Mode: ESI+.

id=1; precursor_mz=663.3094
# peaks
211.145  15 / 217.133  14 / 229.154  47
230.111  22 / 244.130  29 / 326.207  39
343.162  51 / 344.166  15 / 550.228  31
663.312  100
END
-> No confident formula. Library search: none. RT = 357 s

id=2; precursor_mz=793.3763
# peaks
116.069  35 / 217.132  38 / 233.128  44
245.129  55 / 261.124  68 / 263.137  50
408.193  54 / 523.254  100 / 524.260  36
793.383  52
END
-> Small ions: 116.069 C5H10NO2+. No confident formula. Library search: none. RT = 434 s

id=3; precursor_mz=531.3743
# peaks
102.065  37 <C3H8N3O+> / 103.073  24 / 124.079  43
131.086  28 <C10H11+> / 133.084  100 / 134.089  21
145.097  21 <C6H13N2O2+> / 146.092  28 <C5H12N3O2+> / 168.107  30
177.112  46
END
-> C26H51N4O7+; most likely C26H50N4O7 as [M+H]+. No structure assigned. A better scan would help confirm this. RT = 501 s

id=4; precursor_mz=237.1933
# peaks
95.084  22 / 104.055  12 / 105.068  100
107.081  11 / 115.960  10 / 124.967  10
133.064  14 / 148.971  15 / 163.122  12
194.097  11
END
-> Tentative formulas, best first: C14H25N2O+ 0.09. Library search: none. RT = 551 s

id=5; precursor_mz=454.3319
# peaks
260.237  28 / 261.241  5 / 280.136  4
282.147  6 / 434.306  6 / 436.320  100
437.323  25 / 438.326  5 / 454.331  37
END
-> Mass differences fit H2O to 436.320. Tentative formulas, best first: C29H44NO3+ 0.58. The first would be C29H43NO3 as [M+H]+. Assuming C29H44NO3+: fragments: 436.320 C29H42NO2+, 282.147 C18H20NO2+, 260.237 C18H30N+. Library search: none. RT = 591 s

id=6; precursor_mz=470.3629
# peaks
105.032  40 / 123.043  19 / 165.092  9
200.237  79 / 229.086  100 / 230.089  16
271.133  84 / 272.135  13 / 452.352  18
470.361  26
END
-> Mass differences fit H2O to 452.352. Tentative formulas, best first: C30H48NO3+ 0.54; C27H52NO3S+ 0.46. Assuming C30H48NO3+: fragment formulas: 452.352 C30H46NO2+, 271.133 C17H19O3+, 200.237 C13H30N+, 123.043 C7H7O2+, 105.032 C7H5O+. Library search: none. RT = 638 s

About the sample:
Organism or sample type: Photorhabdus
MS platform: impact
Preparation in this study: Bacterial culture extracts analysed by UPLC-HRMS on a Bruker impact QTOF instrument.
Project: Xenorhabdus Photorhabdus GoetheUni
Tags: Xenorhabdus, Photorhabus
Accession: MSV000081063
